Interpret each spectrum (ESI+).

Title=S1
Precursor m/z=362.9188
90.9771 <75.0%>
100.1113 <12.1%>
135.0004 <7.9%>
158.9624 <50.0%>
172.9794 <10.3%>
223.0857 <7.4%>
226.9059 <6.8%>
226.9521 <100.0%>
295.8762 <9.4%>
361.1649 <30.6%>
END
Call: Reads as inorganic or metal-containing ion. (p = 0.80). Elutes at 9.5 min.

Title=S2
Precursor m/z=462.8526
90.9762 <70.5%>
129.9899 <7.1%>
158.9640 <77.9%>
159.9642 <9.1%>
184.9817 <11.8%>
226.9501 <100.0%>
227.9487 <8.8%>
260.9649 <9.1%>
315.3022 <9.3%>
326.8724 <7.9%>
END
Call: Reads as inorganic or metal-containing ion. (p = 0.80). Elutes at 9.6 min.

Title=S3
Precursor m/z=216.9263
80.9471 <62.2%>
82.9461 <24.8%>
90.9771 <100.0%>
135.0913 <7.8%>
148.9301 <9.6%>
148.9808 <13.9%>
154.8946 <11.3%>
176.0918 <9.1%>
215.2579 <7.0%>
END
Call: Likely salt cluster ion: C2O2ClF3Na3+. (p = 0.97). Elutes at 9.6 min.

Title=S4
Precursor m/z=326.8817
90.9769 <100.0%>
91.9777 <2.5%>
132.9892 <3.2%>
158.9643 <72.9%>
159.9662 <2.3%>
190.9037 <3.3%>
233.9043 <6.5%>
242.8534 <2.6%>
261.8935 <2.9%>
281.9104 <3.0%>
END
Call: Reads as inorganic or metal-containing ion. (p = 0.80). Elutes at 9.6 min.

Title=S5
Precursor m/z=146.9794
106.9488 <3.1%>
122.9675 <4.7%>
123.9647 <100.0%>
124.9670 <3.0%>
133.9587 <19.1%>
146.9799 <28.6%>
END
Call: Reads as inorganic or metal-containing ion. (p = 0.80). Elutes at 9.6 min.

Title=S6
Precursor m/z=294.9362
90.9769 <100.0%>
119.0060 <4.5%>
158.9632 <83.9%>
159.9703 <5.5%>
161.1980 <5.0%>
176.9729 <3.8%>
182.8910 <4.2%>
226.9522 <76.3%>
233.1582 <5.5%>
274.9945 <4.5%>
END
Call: Reads as inorganic or metal-containing ion. (p = 0.80). Elutes at 9.6 min.

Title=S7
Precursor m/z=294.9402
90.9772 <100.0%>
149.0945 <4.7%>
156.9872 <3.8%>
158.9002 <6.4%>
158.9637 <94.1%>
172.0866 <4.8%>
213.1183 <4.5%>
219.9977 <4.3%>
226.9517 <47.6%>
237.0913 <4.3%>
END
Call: Likely salt cluster ion: C4O4F6Na3+. (p = 0.97). Elutes at 9.7 min.

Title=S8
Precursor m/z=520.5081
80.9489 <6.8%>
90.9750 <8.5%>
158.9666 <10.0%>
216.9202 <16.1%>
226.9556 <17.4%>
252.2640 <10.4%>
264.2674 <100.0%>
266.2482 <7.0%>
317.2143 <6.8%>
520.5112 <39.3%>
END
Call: Ion formula probably C34H66NO2+. Class: Sphingolipids. (p = 0.89). Elutes at 9.7 min.
Assigned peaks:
- 520.5112 C34H66NO2+ (precursor)
- 266.2482 C17H32NO+
- 264.2674 C18H34N+

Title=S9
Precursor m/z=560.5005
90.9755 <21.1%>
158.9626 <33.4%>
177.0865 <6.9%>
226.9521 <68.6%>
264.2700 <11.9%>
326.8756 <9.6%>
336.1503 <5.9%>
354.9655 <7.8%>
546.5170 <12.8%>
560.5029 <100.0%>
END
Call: Ion formula probably C36H66NO3+. This scan alone may not settle the call. Elutes at 9.8 min.

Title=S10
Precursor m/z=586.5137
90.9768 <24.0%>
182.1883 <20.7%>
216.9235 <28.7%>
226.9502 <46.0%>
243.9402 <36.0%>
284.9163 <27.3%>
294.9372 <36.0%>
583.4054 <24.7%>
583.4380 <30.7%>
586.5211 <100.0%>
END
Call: Ion formula probably C36H69NNaO3+. This ion alone may not settle the call. Much of the strong signal is not assigned to this ion. Elutes at 9.8 min.

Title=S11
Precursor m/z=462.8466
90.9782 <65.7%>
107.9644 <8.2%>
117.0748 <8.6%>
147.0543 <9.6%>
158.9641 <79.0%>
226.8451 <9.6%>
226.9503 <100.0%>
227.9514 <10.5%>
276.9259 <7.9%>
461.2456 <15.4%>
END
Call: Reads as inorganic or metal-containing ion. (p = 0.80). Elutes at 9.9 min.

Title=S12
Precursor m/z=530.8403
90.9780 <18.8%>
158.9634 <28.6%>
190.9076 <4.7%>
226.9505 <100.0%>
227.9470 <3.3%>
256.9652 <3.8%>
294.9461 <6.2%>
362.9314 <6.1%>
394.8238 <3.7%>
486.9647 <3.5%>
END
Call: Reads as inorganic or metal-containing ion. This scan alone may not settle the call. (p = 0.75). Elutes at 9.9 min.

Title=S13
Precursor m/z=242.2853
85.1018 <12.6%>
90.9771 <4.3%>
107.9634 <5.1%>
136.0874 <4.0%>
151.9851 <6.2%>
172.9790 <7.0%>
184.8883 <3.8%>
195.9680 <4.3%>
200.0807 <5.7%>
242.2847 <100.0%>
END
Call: Ion formula probably C16H36N+. Elutes at 9.9 min.

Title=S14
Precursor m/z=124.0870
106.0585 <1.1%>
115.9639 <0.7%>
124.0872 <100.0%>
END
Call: Ion formula probably C6H10N3+. This scan alone may not settle the call. Elutes at 9.9 min.

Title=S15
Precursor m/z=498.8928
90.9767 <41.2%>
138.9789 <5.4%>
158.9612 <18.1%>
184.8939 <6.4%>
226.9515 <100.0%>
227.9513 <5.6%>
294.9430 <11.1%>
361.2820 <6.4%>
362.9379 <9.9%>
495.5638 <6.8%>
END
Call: Reads as inorganic or metal-containing ion. (p = 0.80). Elutes at 10.0 min.

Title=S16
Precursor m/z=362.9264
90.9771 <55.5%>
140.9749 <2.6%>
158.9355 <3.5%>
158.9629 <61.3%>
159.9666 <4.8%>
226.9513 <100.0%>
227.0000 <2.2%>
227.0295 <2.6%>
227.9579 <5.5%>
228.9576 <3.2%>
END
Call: Reads as inorganic or metal-containing ion. (p = 0.80). Elutes at 10.0 min.

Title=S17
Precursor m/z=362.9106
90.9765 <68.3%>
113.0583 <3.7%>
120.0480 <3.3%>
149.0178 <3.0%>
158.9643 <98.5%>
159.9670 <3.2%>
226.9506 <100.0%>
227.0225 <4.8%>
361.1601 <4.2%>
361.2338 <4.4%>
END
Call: Reads as inorganic or metal-containing ion. (p = 0.80). Elutes at 10.0 min.

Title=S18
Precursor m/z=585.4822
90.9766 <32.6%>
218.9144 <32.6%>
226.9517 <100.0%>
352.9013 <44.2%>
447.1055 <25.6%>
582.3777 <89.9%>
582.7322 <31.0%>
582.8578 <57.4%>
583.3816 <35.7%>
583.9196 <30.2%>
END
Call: Ion formula probably C36H66NaO4+. This scan alone may not settle the call. Much of the strong signal is not assigned to this ion. Elutes at 10.1 min.

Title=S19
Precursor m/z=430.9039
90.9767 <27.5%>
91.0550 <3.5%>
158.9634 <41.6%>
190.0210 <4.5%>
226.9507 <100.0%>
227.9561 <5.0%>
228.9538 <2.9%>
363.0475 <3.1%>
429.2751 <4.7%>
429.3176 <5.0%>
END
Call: Reads as inorganic or metal-containing ion. (p = 0.80). Elutes at 10.1 min.

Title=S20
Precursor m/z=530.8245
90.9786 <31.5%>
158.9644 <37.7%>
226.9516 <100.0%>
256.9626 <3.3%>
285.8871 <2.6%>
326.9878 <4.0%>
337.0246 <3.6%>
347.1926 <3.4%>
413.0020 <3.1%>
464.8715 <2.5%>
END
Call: Reads as inorganic or metal-containing ion. (p = 0.80). Elutes at 10.1 min.

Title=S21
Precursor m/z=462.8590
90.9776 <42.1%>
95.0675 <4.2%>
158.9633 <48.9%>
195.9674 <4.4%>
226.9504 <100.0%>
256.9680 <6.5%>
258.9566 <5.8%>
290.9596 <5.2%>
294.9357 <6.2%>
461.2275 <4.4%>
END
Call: Reads as inorganic or metal-containing ion. This scan alone may not settle the call. (p = 0.68). Elutes at 10.1 min.

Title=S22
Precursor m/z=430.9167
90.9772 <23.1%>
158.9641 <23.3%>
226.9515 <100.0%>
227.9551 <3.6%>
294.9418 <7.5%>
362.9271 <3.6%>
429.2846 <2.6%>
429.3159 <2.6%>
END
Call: Reads as inorganic or metal-containing ion. (p = 0.80). Elutes at 10.1 min.

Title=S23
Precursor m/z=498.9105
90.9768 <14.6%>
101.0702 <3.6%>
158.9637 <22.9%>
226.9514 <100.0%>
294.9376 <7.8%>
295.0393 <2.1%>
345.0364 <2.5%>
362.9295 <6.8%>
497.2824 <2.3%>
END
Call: Reads as inorganic or metal-containing ion. (p = 0.80). Elutes at 10.2 min.

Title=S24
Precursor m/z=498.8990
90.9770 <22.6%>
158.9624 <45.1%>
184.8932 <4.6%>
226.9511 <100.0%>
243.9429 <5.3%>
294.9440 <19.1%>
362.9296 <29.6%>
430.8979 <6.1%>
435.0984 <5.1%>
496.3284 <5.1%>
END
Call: Reads as inorganic or metal-containing ion. (p = 0.80). Elutes at 10.2 min.

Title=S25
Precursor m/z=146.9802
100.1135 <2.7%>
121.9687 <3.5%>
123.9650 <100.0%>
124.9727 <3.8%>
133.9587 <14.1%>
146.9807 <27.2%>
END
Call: Reads as inorganic or metal-containing ion. (p = 0.80). Elutes at 10.3 min.

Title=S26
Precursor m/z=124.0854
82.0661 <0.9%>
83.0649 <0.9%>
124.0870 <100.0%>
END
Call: Likely formula C6H9N3 ([M+H]+, ion C6H10N3+). (p = 0.80). Elutes at 10.3 min.
Structure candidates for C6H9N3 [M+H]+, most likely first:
- 0.10 2-amino-4,6-dimethylpyrimidine, Cc1cc(C)nc(N)n1
- 0.04 2,5-dimethylpyrimidin-4-amine, Cc1ncc(C)c(N)n1
- 0.86 other
Assigned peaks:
- 124.0870 C6H10N3+ (precursor)
- 82.0661 C5H8N+ (loss of CH2N2)

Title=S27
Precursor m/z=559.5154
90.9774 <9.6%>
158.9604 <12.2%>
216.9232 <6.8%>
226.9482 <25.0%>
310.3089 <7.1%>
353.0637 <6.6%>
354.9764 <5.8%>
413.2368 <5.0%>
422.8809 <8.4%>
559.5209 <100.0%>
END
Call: Ion formula probably C34H68N2NaO2+. This ion alone may not settle the call. Elutes at 10.3 min.

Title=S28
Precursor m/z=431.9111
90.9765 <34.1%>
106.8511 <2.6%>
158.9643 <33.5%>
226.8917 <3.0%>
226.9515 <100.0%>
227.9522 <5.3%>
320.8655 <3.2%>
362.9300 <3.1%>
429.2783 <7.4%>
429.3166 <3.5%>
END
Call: Reads as inorganic or metal-containing ion. (p = 0.80). Elutes at 10.3 min.

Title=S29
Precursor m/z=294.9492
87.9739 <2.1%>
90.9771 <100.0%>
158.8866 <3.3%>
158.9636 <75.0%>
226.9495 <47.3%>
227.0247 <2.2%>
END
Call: Reads as inorganic or metal-containing ion. (p = 0.80). Elutes at 10.3 min.

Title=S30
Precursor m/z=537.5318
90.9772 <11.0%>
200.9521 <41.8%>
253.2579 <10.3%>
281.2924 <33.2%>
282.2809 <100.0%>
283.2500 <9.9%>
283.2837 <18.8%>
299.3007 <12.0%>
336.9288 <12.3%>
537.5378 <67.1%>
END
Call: Ion formula probably C34H69N2O2+. This scan alone may not settle the call. Elutes at 10.3 min.

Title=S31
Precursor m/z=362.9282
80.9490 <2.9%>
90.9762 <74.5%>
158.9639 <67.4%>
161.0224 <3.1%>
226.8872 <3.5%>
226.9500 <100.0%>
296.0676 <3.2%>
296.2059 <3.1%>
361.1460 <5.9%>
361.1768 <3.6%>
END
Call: Reads as inorganic or metal-containing ion. (p = 0.80). Elutes at 10.3 min.

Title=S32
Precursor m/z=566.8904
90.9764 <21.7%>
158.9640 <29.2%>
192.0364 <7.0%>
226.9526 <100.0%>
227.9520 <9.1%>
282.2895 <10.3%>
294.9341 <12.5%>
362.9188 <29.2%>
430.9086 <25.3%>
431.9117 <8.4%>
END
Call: Reads as inorganic or metal-containing ion. This scan alone may not settle the call. (p = 0.73). Elutes at 10.4 min.

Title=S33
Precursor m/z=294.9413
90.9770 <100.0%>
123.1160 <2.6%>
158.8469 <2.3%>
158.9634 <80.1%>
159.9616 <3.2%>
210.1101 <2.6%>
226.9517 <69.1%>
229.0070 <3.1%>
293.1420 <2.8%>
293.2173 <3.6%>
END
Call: Likely salt cluster ion: C4O4F6Na3+. (p = 0.97). Elutes at 10.4 min.

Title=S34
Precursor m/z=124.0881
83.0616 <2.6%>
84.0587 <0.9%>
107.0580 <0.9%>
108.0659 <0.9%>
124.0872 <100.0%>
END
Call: Ion formula probably C6H10N3+. This scan alone may not settle the call. Elutes at 10.4 min.

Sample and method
Source: Homo sapiens
Mass spectrometer: impact
Method: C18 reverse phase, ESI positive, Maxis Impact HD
Time: day 12
Material: feces
Extract: ethanol-water (9:1)
Clinical group: healthy
Data set: Malawi Legume Study
Keywords: Stool, metabolomics
